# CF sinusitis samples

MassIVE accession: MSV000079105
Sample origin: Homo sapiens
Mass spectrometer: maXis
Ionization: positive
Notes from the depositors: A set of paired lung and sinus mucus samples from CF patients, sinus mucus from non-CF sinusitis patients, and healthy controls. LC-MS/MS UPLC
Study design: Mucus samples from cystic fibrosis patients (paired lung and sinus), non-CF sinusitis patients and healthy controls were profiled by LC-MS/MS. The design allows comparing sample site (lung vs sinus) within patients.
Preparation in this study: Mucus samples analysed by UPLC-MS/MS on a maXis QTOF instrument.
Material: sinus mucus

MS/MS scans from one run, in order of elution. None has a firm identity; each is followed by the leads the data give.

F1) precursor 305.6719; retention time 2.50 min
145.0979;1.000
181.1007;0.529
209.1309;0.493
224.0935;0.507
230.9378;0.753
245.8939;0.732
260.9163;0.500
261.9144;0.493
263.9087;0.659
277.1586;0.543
Likely inorganic or metal-containing ion.

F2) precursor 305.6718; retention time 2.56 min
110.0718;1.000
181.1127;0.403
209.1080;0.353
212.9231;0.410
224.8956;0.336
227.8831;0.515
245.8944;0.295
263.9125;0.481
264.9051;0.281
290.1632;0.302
Unassigned.

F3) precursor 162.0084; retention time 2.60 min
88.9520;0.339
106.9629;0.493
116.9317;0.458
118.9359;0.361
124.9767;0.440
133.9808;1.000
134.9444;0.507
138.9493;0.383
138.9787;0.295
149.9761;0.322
Likely inorganic or metal-containing ion.

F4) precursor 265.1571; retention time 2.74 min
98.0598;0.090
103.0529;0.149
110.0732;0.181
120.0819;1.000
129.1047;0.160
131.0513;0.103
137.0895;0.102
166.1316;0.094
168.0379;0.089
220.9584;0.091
Likely formula C14H20N2O3 ([M+H]+, ion C14H21N2O3+).
Peak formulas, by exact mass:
  98.0598: C5H8NO+ (C9H13NO2 lost)
  120.0819: C8H10N+ (C6H11NO3 lost)

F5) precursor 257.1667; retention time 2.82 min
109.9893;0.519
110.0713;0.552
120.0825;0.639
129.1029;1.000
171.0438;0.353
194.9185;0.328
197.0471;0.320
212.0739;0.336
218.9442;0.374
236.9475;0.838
No annotation.

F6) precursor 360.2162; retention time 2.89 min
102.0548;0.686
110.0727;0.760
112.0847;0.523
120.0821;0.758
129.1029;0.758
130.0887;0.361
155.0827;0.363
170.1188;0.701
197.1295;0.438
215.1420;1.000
Formula candidates: C16H30N3O6+ (70% of fragment height).

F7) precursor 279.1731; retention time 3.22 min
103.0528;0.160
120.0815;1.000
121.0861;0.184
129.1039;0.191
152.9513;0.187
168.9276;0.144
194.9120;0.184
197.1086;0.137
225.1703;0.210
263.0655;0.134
Ion formula C15H23N2O3+; adduct and structure open. A better scan would help confirm this. Much of the strong signal is not assigned to this ion.

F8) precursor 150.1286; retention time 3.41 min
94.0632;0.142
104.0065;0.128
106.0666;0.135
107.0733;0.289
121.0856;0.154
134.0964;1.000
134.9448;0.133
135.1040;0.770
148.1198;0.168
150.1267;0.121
Ion formula C10H16N+; adduct and structure open. A better scan would help confirm this.
Peak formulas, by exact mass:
  106.0666: C7H8N+ (C3H8 lost)
  107.0733: C7H9N+•
  134.0964: C9H12N+ (CH4 lost)
  135.1040: C9H13N+•

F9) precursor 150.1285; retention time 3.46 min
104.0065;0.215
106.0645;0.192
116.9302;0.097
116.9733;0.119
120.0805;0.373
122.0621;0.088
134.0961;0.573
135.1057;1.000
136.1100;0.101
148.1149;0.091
Tentative composition C10H16N+. A better scan would help confirm this.
Peak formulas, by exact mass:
  120.0805: C8H10N+ (C2H6 lost)
  135.1057: C9H13N+•

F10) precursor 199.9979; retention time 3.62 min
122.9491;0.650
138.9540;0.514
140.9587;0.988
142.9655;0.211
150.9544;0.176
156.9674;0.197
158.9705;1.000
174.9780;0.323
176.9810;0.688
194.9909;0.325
Likely inorganic or metal-containing ion.

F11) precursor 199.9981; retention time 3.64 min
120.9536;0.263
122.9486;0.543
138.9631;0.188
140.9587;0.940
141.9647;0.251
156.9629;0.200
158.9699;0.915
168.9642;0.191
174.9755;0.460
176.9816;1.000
Likely inorganic or metal-containing ion.

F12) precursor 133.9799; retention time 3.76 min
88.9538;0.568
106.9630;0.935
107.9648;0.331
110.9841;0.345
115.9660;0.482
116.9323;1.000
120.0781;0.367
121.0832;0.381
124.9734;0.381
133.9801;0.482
Likely inorganic or metal-containing ion.

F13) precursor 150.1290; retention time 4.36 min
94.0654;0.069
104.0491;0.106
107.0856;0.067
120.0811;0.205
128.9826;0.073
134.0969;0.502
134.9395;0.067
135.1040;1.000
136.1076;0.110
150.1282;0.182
Tentative composition C10H16N+. The call may need more than this one scan.
Peak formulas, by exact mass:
  94.0654: C6H8N+ (C4H8 lost)
  107.0856: C8H11+ (C2H5N lost)
  120.0811: C8H10N+ (C2H6 lost)
  134.0969: C9H12N+ (CH4 lost)
  135.1040: C9H13N+•
  150.1282: C10H16N+ precursor

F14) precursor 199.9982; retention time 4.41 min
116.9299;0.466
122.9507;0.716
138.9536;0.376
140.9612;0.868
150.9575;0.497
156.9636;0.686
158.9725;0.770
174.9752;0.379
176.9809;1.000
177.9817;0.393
Likely inorganic or metal-containing ion.

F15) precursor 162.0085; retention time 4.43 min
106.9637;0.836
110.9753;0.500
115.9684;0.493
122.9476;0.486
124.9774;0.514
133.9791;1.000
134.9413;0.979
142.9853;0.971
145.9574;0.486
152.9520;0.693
Likely inorganic or metal-containing ion.

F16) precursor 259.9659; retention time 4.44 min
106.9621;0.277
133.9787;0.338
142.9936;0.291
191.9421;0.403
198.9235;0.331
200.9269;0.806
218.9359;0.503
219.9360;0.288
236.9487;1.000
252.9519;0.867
Likely inorganic or metal-containing ion.

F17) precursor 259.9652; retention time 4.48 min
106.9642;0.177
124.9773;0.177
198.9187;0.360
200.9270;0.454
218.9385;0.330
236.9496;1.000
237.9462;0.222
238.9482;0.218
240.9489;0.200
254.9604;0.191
Likely inorganic or metal-containing ion.

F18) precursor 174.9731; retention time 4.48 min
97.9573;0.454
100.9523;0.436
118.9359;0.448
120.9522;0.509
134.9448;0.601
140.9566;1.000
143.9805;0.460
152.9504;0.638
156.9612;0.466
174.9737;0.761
Likely inorganic or metal-containing ion.

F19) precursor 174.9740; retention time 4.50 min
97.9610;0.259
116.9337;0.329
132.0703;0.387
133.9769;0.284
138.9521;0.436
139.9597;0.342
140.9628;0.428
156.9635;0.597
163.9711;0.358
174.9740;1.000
Neutral losses: H2O to 156.9635, 2 H2O to 138.9521.

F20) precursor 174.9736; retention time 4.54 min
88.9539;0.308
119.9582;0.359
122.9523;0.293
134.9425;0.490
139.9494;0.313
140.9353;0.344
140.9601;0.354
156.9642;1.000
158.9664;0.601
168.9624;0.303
Likely inorganic or metal-containing ion.

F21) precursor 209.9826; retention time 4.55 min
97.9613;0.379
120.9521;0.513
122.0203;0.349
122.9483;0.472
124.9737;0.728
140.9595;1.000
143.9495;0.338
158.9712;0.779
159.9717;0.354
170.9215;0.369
Likely inorganic or metal-containing ion.

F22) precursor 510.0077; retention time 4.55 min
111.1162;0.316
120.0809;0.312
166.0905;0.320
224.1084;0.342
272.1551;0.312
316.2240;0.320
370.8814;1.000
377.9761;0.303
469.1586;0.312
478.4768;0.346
No annotation.

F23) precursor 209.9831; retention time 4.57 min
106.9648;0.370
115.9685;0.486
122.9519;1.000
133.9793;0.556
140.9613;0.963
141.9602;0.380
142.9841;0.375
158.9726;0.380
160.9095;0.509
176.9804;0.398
Likely inorganic or metal-containing ion.

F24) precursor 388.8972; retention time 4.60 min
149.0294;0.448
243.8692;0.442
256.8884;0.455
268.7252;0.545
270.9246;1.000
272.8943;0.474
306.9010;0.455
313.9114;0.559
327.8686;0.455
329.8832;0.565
Likely inorganic or metal-containing ion.

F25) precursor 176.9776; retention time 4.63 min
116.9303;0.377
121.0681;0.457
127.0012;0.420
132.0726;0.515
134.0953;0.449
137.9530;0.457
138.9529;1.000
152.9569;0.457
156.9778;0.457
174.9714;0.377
Likely inorganic or metal-containing ion.

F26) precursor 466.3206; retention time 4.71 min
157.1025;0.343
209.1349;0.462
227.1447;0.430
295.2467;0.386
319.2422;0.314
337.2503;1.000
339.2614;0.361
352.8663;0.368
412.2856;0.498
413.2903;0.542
Ion formula C26H44NO6+; adduct and structure open. Much of the strong signal is not assigned to this ion.

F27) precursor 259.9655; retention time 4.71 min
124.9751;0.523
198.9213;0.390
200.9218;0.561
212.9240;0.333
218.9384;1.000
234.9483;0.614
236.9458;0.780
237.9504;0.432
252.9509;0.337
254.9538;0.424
Likely inorganic or metal-containing ion.

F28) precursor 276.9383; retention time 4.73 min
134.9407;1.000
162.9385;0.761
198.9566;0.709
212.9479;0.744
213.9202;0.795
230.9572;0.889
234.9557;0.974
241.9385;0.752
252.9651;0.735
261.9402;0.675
Likely inorganic or metal-containing ion.

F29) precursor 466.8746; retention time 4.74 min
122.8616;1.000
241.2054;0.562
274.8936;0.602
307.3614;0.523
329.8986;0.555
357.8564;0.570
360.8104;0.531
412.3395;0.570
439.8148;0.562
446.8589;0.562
Likely inorganic or metal-containing ion.

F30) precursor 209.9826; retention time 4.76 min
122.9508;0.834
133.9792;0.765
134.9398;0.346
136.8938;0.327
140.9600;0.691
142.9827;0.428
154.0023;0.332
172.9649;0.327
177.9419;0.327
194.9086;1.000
Likely inorganic or metal-containing ion.

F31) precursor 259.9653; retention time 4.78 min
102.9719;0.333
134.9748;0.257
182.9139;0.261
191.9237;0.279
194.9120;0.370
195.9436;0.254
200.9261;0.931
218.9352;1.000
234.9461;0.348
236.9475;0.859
Likely inorganic or metal-containing ion.

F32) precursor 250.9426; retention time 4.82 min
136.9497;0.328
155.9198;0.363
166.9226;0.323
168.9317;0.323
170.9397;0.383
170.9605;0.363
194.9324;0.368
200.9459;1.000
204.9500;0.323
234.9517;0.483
Likely inorganic or metal-containing ion.

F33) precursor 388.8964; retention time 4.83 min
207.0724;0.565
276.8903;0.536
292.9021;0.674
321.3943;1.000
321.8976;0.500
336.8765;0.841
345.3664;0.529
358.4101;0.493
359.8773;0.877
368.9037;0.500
Likely inorganic or metal-containing ion.

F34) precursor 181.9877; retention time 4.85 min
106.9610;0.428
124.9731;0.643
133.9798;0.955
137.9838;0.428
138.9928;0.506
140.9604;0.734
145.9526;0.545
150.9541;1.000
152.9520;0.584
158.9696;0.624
Likely inorganic or metal-containing ion.
